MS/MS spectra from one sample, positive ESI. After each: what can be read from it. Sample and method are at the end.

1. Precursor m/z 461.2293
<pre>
• 133.086 — 30;
• 155.100 — 21;
• 166.089 — 23;
• 177.115 — 20;
• 229.099 — 19 C18H13+;
• 258.115 — 16 C18H14N2+•;
• 276.123 — 100 C16H14N5+;
• 277.128 — 15;
• 401.206 — 21 C23H25N6O+ (loss of C2H4O2);
• 461.227 — 64 C25H29N6O3+ (precursor)
</pre>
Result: Likely formula C25H28N6O3 ([M+H]+, ion C25H29N6O3+). This scan alone may not settle the call. RT = 3.9 min

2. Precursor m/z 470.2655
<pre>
• 166.086 — 4 C9H12NO2+;
• 180.102 — 3 C10H14NO2+;
• 271.144 — 3 C16H19N2O2+;
• 272.151 — 2;
• 285.161 — 4;
• 344.174 — 9;
• 345.181 — 39 C19H25N2O4+;
• 346.184 — 9;
• 468.249 — 6;
• 470.265 — 100 C26H36N3O5+ (precursor)
</pre>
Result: Best ion formula, uncertain: C26H36N3O5+. May be an in-source fragment. RT = 3.7 min

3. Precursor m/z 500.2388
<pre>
• 182.082 — 8;
• 224.101 — 5;
• 303.134 — 8 C16H19N2O4+;
• 317.148 — 7 C17H21N2O4+;
• 345.146 — 100 C23H21O3+;
• 346.149 — 30;
• 363.155 — 86 C18H23N2O6+;
• 364.160 — 19;
• 375.155 — 9 C19H23N2O6+;
• 500.234 — 14 C26H34N3O7+ (precursor)
</pre>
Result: Best ion formula, uncertain: C26H34N3O7+. RT = 4.0 min

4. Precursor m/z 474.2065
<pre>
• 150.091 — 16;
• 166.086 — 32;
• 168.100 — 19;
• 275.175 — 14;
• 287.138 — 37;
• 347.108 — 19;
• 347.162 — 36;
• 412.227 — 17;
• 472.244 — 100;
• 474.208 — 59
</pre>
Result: Fragments with one fitting formula: 150.091 C9H12NO+. RT = 4.0 min

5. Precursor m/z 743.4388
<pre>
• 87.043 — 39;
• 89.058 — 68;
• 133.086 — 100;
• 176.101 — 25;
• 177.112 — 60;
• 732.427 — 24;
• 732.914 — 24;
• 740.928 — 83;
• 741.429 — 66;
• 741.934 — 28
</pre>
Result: Fragments with one fitting formula: 133.086 C6H13O3+, 87.043 C4H7O2+. RT = 3.7 min

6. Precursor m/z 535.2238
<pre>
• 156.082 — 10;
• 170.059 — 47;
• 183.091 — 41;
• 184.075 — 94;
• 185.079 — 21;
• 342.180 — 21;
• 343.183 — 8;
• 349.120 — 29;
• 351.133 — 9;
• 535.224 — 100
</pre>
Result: No annotation. RT = 3.9 min

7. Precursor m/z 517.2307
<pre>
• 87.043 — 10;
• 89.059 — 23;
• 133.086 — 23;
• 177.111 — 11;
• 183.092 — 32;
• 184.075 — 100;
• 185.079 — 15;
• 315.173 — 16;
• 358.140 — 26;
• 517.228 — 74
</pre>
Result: Fragments with one fitting formula: 133.086 C6H13O3+, 89.059 C4H9O2+, 87.043 C4H7O2+. RT = 3.7 min

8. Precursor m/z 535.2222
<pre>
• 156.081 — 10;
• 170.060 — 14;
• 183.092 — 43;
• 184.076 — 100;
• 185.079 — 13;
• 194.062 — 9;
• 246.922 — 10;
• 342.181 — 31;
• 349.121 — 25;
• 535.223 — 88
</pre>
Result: Fragments with one fitting formula: 156.081 C11H10N+. Candidate ion formulas, none certain: C25H35N4O7S+ 0.40. RT = 3.9 min

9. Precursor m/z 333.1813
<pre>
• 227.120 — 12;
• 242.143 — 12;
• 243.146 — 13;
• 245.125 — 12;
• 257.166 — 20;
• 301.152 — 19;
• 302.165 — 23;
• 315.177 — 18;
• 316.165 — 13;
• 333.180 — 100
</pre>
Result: Ion formula C18H25N2O4+; adduct and structure open. This scan alone may not settle the call. RT = 3.9 min

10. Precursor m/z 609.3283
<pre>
• 124.076 — 7 C7H10NO+;
• 180.102 — 95 C10H14NO2+;
• 181.104 — 12;
• 303.171 — 100 C17H23N2O3+;
• 304.172 — 17;
• 317.149 — 8 C17H21N2O4+;
• 319.166 — 21 C17H23N2O4+;
• 484.243 — 14 C26H34N3O6+;
• 607.311 — 11;
• 609.328 — 34 C33H45N4O7+ (precursor)
</pre>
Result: Likely formula C33H44N4O7 ([M+H]+, ion C33H45N4O7+). Class: Tetrapyrroles and derivatives. RT = 4.1 min.
Possible structures for C33H44N4O7 [M+H]+ (probability): CCC1=C(C)C(Cc2[nH]c(Cc3[nH]c(CC4NC(=O)C(C)=C4CCO)c(C)c3CCC(=O)O)c(CCC(=O)O)c2C)NC1=O, p=30%; CC=C1C(=O)NC(Cc2[nH]c(Cc3[nH]c(=CC4NC(=O)C(C)C4CC)c(=CO)c3CCC(=O)O)c(CCC(=O)O)c2C)C1C, p=4%; CCC1C(=O)NC(Cc2[nH]c(Cc3[nH]c(C=C4NC(=O)C(C)C4CC)c(C)c3CCC(=O)O)c(CCC(=O)O)c2C)C1=CO, p=4%; something else, p=62%

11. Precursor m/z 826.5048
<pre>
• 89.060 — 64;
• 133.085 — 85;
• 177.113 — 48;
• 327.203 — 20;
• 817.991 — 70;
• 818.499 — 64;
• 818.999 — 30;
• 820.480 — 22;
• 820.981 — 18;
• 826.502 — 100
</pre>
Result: Fragments with one fitting formula: 89.060 C4H9O2+. RT = 3.8 min

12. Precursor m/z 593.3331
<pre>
• 211.123 — 7 C14H15N2+;
• 285.159 — 17 C17H21N2O2+;
• 343.166 — 57 C22H21N3O+•;
• 344.173 — 86 C19H24N2O4+•;
• 345.178 — 28;
• 468.251 — 19 C31H34NO3+;
• 469.255 — 13;
• 470.265 — 9;
• 591.317 — 18;
• 593.333 — 100 C33H45N4O6+ (precursor)
</pre>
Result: Likely formula C33H44N4O6 ([M+H]+, ion C33H45N4O6+). Class: Tetrapyrroles and derivatives. RT = 3.9 min.
Possible structures for C33H44N4O6 [M+H]+ (probability): CCC1=C(C)C(=O)NC1CC1=NC(=Cc2[nH]c(CC3NC(=O)C(CC)C3C)c(C)c2CCC(=O)O)C(CCC(=O)O)=C1C (in silico), p=12%; CCC=C(C)C(Cc1[nH]c(C=C2N=C(CC3NC(=O)C(C)=C3CC)C(C)=C2CCC(=O)O)c(CCC(=O)O)c1C)NC=O, p=4%; something else, p=84%

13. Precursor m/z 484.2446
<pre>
• 126.090 — 4;
• 271.144 — 8 C16H19N2O2+;
• 299.139 — 5 C17H19N2O3+;
• 331.165 — 14 C18H23N2O4+;
• 332.168 — 3;
• 359.161 — 100 C19H23N2O5+;
• 360.163 — 18;
• 361.166 — 4;
• 482.231 — 11;
• 484.244 — 69 C26H34N3O6+ (precursor)
</pre>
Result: Ion formula C26H34N3O6+; adduct and structure open. Class: Tetrapyrroles and derivatives. This scan alone may not settle the call. RT = 4.1 min

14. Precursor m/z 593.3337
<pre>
• 133.088 — 7;
• 285.160 — 21 C17H21N2O2+;
• 343.165 — 72 C19H23N2O4+;
• 344.173 — 77 C19H24N2O4+•;
• 345.178 — 37;
• 468.249 — 24 C26H34N3O5+;
• 469.252 — 17;
• 470.261 — 13 C26H36N3O5+;
• 591.315 — 32;
• 593.332 — 100 C33H45N4O6+ (precursor)
</pre>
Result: Likely formula C33H44N4O6 ([M+H]+, ion C33H45N4O6+). Class: Tetrapyrroles and derivatives. RT = 3.8 min.
Possible structures for C33H44N4O6 [M+H]+ (probability): CCC1=C(C)C(=O)NC1CC1=NC(=Cc2[nH]c(CC3NC(=O)C(CC)C3C)c(C)c2CCC(=O)O)C(CCC(=O)O)=C1C (in silico), p=12%; CCC=C(C)C(Cc1[nH]c(C=C2N=C(CC3NC(=O)C(C)=C3CC)C(C)=C2CCC(=O)O)c(CCC(=O)O)c1C)NC=O, p=4%; something else, p=84%

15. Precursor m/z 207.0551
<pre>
• 116.051 — 3;
• 116.909 — 2;
• 129.040 — 3;
• 152.047 — 5;
• 153.044 — 8;
• 179.060 — 68 C12H7N2+ (loss of CO);
• 180.060 — 23;
• 192.050 — 3;
• 197.076 — 9;
• 207.055 — 100 C13H7N2O+ (precursor)
</pre>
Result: Ion formula C13H7N2O+; adduct and structure open. This scan alone may not settle the call. RT = 4.1 min.
Possible structures for C13H8N2O2 [M+H-H2O]+ (probability): phenazine-1-carboxylic acid, O=C(O)c1cccc2nc3ccccc3nc12, p=30%; something else, p=70%

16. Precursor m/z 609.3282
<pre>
• 168.101 — 18 C9H14NO2+;
• 180.101 — 100 C10H14NO2+;
• 259.144 — 12 C15H19N2O2+;
• 301.155 — 12 C20H19N3+•;
• 303.169 — 100 C17H23N2O3+;
• 317.150 — 53 C17H21N2O4+;
• 319.165 — 85 C17H23N2O4+;
• 320.166 — 11;
• 607.313 — 12;
• 609.329 — 32 C33H45N4O7+ (precursor)
</pre>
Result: Likely formula C33H44N4O7 ([M+H]+, ion C33H45N4O7+). This scan alone may not settle the call. RT = 4.1 min

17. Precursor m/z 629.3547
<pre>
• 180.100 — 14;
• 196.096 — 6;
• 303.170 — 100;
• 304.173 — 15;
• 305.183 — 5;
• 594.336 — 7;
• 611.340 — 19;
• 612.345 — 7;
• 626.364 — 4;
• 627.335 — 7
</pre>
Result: Candidate ion formulas, none certain: C33H49N4O8+ 0.14. RT = 4.0 min

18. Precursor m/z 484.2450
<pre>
• 126.090 — 3;
• 152.070 — 4;
• 211.123 — 5 C14H15N2+;
• 253.133 — 3;
• 271.144 — 9 C16H19N2O2+;
• 331.165 — 19 C18H23N2O4+;
• 359.160 — 100 C19H23N2O5+;
• 360.163 — 22;
• 482.230 — 8;
• 484.244 — 80 C26H34N3O6+ (precursor)
</pre>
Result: Ion formula C26H34N3O6+; adduct and structure open. Class: Tetrapyrroles and derivatives. This scan alone may not settle the call. RT = 4.1 min

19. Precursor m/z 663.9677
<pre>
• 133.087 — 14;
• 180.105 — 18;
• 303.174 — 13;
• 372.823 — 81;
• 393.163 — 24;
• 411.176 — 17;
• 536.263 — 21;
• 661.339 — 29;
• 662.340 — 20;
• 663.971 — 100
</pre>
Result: No annotation. RT = 4.0 min

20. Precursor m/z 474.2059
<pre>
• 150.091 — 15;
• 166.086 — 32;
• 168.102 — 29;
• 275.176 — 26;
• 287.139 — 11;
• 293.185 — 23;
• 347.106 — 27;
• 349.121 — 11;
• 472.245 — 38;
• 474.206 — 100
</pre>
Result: Fragments with one fitting formula: 168.102 C9H14NO2+, 150.091 C9H12NO+. RT = 4.0 min

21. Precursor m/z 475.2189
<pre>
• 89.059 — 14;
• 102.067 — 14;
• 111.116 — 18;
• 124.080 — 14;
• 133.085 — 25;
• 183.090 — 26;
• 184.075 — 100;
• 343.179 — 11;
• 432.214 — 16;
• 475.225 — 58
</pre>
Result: Neutral losses: HNCO to 432.214. Fragments with one fitting formula: 89.059 C4H9O2+. RT = 3.9 min

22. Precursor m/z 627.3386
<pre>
• 150.090 — 46 C7H10N4+•;
• 180.101 — 51 C10H14NO2+;
• 273.159 — 43 C16H21N2O2+;
• 291.168 — 87 C16H23N2O3+;
• 293.186 — 46 C16H25N2O3+;
• 303.170 — 100 C17H23N2O3+;
• 484.249 — 39 C31H34NO4+;
• 624.034 — 69;
• 625.326 — 51;
• 627.342 — 49 C33H47N4O8+ (precursor)
</pre>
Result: Best ion formula, uncertain: C33H47N4O8+. This ion alone may not settle the call. RT = 4.1 min

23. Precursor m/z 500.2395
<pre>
• 126.091 — 8 C7H12NO+;
• 271.109 — 7;
• 303.136 — 7;
• 345.145 — 100 C18H21N2O5+;
• 346.146 — 21;
• 363.156 — 83 C21H21N3O3+•;
• 364.154 — 16 C22H22NO4+;
• 375.155 — 20 C19H23N2O6+;
• 497.185 — 8;
• 500.237 — 7 C26H34N3O7+ (precursor)
</pre>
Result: Best ion formula, uncertain: C26H34N3O7+. RT = 4.0 min

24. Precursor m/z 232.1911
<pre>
• 88.076 — 26 C4H10NO+;
• 106.086 — 100 C4H12NO2+;
• 127.110 — 6;
• 149.109 — 3;
• 171.138 — 28 C10H19O2+ (loss of C2H7NO);
• 184.075 — 2;
• 214.177 — 2;
• 223.172 — 2;
• 232.191 — 86 C12H26NO3+ (precursor)
</pre>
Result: Best ion formula, uncertain: C12H26NO3+. This spectrum alone may not be enough to confirm it. RT = 3.9 min.
Possible structures for C12H25NO3 [M+H]+ (probability): N,N-bis(2-hydroxyethyl)octanamide, CCCCCCCC(=O)N(CCO)CCO, p=35%; something else, p=65%

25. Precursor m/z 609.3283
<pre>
• 124.074 — 8;
• 168.101 — 8 C9H14NO2+;
• 180.102 — 100 C10H14NO2+;
• 181.106 — 13;
• 303.170 — 69 C17H23N2O3+;
• 304.172 — 10;
• 317.150 — 8 C17H21N2O4+;
• 319.166 — 18 C17H23N2O4+;
• 484.243 — 11 C26H34N3O6+;
• 609.330 — 24 C33H45N4O7+ (precursor)
</pre>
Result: Likely formula C33H44N4O7 ([M+H]+, ion C33H45N4O7+). Class: Tetrapyrroles and derivatives. RT = 4.1 min.
Possible structures for C33H44N4O7 [M+H]+ (probability): CCC1=C(C)C(Cc2[nH]c(Cc3[nH]c(CC4NC(=O)C(C)=C4CCO)c(C)c3CCC(=O)O)c(CCC(=O)O)c2C)NC1=O, p=30%; CC=C1C(=O)NC(Cc2[nH]c(Cc3[nH]c(=CC4NC(=O)C(C)C4CC)c(=CO)c3CCC(=O)O)c(CCC(=O)O)c2C)C1C, p=4%; CCC1C(=O)NC(Cc2[nH]c(Cc3[nH]c(C=C4NC(=O)C(C)C4CC)c(C)c3CCC(=O)O)c(CCC(=O)O)c2C)C1=CO, p=4%; something else, p=62%

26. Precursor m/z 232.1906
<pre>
• 88.076 — 55 C4H10NO+;
• 89.079 — 7;
• 106.051 — 6;
• 106.086 — 100 C4H12NO2+;
• 128.116 — 6;
• 156.075 — 4;
• 171.139 — 45;
• 214.186 — 4;
• 221.963 — 4;
• 232.190 — 88 C12H26NO3+ (precursor)
</pre>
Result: Tentatively N,N-bis(2-hydroxyethyl)octanamide, CCCCCCCC(=O)N(CCO)CCO (C12H25NO3, [M+H]+). This spectrum alone may not be enough to confirm it. RT = 3.9 min.
Possible structures for C12H25NO3 [M+H]+ (probability): N,N-bis(2-hydroxyethyl)octanamide, CCCCCCCC(=O)N(CCO)CCO, p=51%; something else, p=49%

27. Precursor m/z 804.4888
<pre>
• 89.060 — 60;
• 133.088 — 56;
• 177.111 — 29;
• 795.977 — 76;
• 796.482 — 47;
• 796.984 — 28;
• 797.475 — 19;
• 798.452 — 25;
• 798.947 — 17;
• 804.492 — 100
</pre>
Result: Fragments with one fitting formula: 89.060 C4H9O2+. RT = 3.8 min

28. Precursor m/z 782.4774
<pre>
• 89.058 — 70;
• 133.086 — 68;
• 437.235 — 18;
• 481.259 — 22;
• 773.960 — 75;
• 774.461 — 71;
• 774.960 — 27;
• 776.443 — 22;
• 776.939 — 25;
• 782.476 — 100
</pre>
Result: Fragments with one fitting formula: 133.086 C6H13O3+. RT = 3.8 min

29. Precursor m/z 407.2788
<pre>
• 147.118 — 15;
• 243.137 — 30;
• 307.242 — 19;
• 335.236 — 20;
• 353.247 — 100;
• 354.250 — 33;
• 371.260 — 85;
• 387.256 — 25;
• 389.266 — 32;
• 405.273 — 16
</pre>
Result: Ion formula C24H39O5+; adduct and structure open. This scan alone may not settle the call. RT = 4.1 min

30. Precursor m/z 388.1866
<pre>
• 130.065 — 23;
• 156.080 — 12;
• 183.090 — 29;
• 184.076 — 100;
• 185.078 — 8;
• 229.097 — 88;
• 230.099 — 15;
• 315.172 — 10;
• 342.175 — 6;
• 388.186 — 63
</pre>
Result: Fragments with one fitting formula: 156.080 C11H10N+, 130.065 C9H8N+. RT = 3.8 min

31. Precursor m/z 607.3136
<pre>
• 180.102 — 62 C10H14NO2+;
• 301.156 — 12 C20H19N3+•;
• 303.171 — 59 C17H23N2O3+;
• 304.171 — 8;
• 315.135 — 14 C20H17N3O+•;
• 317.150 — 100 C17H21N2O4+;
• 318.153 — 21;
• 319.164 — 10 C17H23N2O4+;
• 482.229 — 13;
• 607.314 — 45
</pre>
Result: Likely formula C33H42N4O7 ([M+H]+, ion C33H43N4O7+). Class: Tetrapyrroles and derivatives. RT = 4.0 min

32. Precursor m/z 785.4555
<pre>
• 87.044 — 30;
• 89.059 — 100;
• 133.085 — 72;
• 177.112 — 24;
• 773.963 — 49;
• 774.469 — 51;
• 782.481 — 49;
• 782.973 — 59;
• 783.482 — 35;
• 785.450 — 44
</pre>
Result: Fragments with one fitting formula: 89.059 C4H9O2+, 87.044 C4H7O2+. RT = 3.8 min

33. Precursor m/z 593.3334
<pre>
• 285.160 — 13 C17H21N2O2+;
• 343.165 — 37 C19H23N2O4+;
• 344.172 — 50 C19H24N2O4+•;
• 345.180 — 37 C19H25N2O4+;
• 468.248 — 10 C26H34N3O5+;
• 469.255 — 8 C26H35N3O5+•;
• 470.265 — 28 C26H36N3O5+;
• 471.267 — 6;
• 591.316 — 12;
• 593.333 — 100 C33H45N4O6+ (precursor)
</pre>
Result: Likely formula C33H44N4O6 ([M+H]+, ion C33H45N4O6+). Class: Tetrapyrroles and derivatives. RT = 3.9 min.
Possible structures for C33H44N4O6 [M+H]+ (probability): CCC1=C(C)C(=O)NC1CC1=NC(=Cc2[nH]c(CC3NC(=O)C(CC)C3C)c(C)c2CCC(=O)O)C(CCC(=O)O)=C1C (in silico), p=12%; CCC=C(C)C(Cc1[nH]c(C=C2N=C(CC3NC(=O)C(C)=C3CC)C(C)=C2CCC(=O)O)c(CCC(=O)O)c1C)NC=O, p=4%; something else, p=84%

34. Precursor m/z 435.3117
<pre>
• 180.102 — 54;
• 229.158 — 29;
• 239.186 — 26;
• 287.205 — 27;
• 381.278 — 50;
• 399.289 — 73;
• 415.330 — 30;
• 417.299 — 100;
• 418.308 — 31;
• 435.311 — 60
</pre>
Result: Best ion formula, uncertain: C26H43O5+. Some main peaks are unassigned, so the spectrum may be mixed. RT = 4.0 min

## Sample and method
Organism: Homo sapiens
Instrument: maXis impact HD
Study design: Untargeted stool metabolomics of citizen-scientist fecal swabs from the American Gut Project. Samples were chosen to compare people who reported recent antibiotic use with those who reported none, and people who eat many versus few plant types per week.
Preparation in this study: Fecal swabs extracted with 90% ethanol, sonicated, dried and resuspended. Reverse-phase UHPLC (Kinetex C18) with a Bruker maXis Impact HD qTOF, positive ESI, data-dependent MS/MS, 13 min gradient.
Material: stool (fecal swab)
Method: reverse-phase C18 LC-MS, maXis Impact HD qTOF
Extract: 90% ethanol-water
Data set: American Gut Phase 1 - Metabolomics
